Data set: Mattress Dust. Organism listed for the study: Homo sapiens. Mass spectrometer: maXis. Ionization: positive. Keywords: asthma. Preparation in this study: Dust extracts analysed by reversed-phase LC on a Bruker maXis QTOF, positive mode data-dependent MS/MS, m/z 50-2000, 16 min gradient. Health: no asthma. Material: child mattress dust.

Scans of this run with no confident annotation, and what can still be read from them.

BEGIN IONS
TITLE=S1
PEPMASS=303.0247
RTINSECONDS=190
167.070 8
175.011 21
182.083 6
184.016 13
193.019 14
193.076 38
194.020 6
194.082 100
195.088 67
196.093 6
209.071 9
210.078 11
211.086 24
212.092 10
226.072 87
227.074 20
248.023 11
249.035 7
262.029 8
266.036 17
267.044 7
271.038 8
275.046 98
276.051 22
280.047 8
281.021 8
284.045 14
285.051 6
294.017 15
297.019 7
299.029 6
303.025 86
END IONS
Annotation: Reads as calcium adduct ion (CaC10H12N2O5Na+). Confidence 0.53.

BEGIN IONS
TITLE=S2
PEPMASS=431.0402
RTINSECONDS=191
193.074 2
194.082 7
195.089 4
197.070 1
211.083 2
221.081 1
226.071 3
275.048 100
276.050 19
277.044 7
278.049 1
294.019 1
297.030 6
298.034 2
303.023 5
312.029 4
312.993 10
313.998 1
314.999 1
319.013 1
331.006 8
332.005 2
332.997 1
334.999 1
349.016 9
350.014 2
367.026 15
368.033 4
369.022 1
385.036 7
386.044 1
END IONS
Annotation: Losses from the precursor: CH2O2 + H2O to 367.026. Candidate ion formulas, none certain: C17H17Cl2N2O7+ 0.28; C15H15N2O11S+ 0.15.

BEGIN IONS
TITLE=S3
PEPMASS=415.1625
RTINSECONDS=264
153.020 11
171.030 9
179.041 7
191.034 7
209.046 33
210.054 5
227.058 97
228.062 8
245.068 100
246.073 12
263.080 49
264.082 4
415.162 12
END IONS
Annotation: Tentatively Noscapine, COc1ccc2c(c1OC)C(=O)OC2C1c2c(cc3c(c2OC)OCO3)CCN1C or a related isomer (C22H23NO7, [M+H]+). What was isolated is the M+1 isotope of that ion. Confidence 0.52.

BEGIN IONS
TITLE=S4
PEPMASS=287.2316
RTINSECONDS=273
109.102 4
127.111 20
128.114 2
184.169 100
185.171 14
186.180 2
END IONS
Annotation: Likely carboxymethyl-dimethyl-[3-(octanoylamino)propyl]azanium, CCCCCCCC(=O)NCCC[N+](C)(C)CC(=O)[O-] (C15H30N2O3, [M+H]+). Confidence 0.82.
Possible structures for C15H30N2O3 [M+H]+ (probability): carboxymethyl-dimethyl-[3-(octanoylamino)propyl]azanium, CCCCCCCC(=O)NCCC[N+](C)(C)CC(=O)[O-] (0.82); other (0.18)

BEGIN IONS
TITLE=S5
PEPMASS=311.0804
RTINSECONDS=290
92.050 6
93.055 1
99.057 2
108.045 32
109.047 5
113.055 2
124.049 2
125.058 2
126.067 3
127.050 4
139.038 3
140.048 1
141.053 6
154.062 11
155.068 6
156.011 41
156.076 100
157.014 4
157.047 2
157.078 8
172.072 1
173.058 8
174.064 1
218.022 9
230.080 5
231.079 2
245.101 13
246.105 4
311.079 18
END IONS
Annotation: Likely Sulfadimethoxine, COc1cc(NS(=O)(=O)c2ccc(N)cc2)nc(OC)n1 (C12H14N4O4S, [M+H]+). Likely class: Benzene and substituted derivatives. Confidence 0.78.
Possible structures for C12H14N4O4S [M+H]+ (probability): Sulfadimethoxine, COc1cc(NS(=O)(=O)c2ccc(N)cc2)nc(OC)n1 (0.78); sulphamoprine, COc1cc(OC)nc(NS(=O)(=O)c2ccc(N)cc2)n1 (0.09); Sulfadoxine, COc1ncnc(NS(=O)(=O)c2ccc(N)cc2)c1OC (0.05); other (0.08)

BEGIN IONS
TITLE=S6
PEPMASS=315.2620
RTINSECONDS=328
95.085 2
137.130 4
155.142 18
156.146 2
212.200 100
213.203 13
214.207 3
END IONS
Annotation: [M+H]+ of C17H34N2O3; best candidate, uncertain: 2-[3-(decanoylamino)propyl-dimethylazaniumyl]acetate, CCCCCCCCCC(=O)NCCC[N+](C)(C)CC(=O)[O-]. Confidence 0.53.
Possible structures for C17H34N2O3 [M+H]+ (probability): 2-[3-(decanoylamino)propyl-dimethylazaniumyl]acetate, CCCCCCCCCC(=O)NCCC[N+](C)(C)CC(=O)[O-] (0.53); other (0.47)

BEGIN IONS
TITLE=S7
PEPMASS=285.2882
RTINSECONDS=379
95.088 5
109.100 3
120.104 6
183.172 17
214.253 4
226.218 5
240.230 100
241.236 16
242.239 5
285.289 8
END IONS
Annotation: Losses from the precursor: C2H7N to 240.230. Likely N-[3-(Dimethylamino)propyl]dodecanamide, CCCCCCCCCCCC(=O)NCCCN(C)C or a close isomer (C17H36N2O, [M+H]+). Likely class: Fatty Acyls. Confidence 0.89.
Possible structures for C17H36N2O [M+H]+ (probability): N-[3-(Dimethylamino)propyl]dodecanamide, CCCCCCCCCCCC(=O)NCCCN(C)C (0.89); other (0.11)

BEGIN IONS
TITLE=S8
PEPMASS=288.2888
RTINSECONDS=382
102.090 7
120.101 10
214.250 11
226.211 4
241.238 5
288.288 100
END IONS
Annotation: Composition C17H38NO2+; not identified further. Confidence 1.00.

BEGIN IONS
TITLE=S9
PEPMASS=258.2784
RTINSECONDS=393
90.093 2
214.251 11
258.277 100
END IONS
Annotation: Composition C16H36NO+; not identified further. Likely class: Organonitrogen compounds. Confidence 1.00.

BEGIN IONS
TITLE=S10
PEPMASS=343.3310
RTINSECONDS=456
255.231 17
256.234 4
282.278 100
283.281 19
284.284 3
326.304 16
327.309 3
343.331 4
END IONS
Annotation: Losses from the precursor: NH3 to 326.304. Ion C20H43N2O2+, likely [M+H]+ of C20H42N2O2; structure open. Confidence 0.99.
Possible structures for C20H42N2O2 [M+H]+ (probability): N-[2-(2-hydroxyethylamino)ethyl]hexadecanamide, CCCCCCCCCCCCCCCC(=O)NCCNCCO (0.30); CCCCCCCCCCCCCCCC(=O)N(CCN)CCO (in silico) (0.09); other (0.61)

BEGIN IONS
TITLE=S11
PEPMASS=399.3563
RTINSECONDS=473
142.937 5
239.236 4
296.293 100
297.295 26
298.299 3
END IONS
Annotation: Likely pendecamaine, CCCCCCCCCCCCCCCC(=O)NCCC[N+](C)(C)CC(=O)[O-] or a close isomer (C23H46N2O3, [M+H]+). Likely class: Carboxylic acids and derivatives. Confidence 0.80.
Possible structures for C23H46N2O3 [M+H]+ (probability): pendecamaine, CCCCCCCCCCCCCCCC(=O)NCCC[N+](C)(C)CC(=O)[O-] (0.80); other (0.20)

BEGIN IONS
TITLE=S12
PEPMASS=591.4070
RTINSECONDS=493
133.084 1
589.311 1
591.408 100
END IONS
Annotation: Best ion formula, uncertain: C31H59O10+. This ion alone may not settle the call.

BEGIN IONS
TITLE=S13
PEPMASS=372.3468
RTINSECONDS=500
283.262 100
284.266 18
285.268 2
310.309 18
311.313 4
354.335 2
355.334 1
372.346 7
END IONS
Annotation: Ion C22H46NO3+, likely [M+H]+ of C22H45NO3; structure open. Confidence 0.82.
Possible structures for C22H46NO3 [M]+ (probability): 2-hexadecanoyloxyethyl-(2-hydroxyethyl)-dimethylazanium, CCCCCCCCCCCCCCCC(=O)OCC[N+](C)(C)CCO (0.11); other (0.89)

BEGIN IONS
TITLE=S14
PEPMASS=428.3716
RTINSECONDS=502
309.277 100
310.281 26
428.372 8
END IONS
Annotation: Composition C25H50NO4+; not identified further. Confidence 0.98.
Possible structures for C25H50NO4 [M]+ (probability): CCCCCCCCC=CCCCCCCCC(=O)OCC[N+](C)(CCO)CCO (0.23); other (0.77)

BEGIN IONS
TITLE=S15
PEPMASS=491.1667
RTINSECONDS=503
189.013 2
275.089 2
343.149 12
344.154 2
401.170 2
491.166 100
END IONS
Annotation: Candidate ion formulas, none certain: C23H27N2O10+ 0.13.
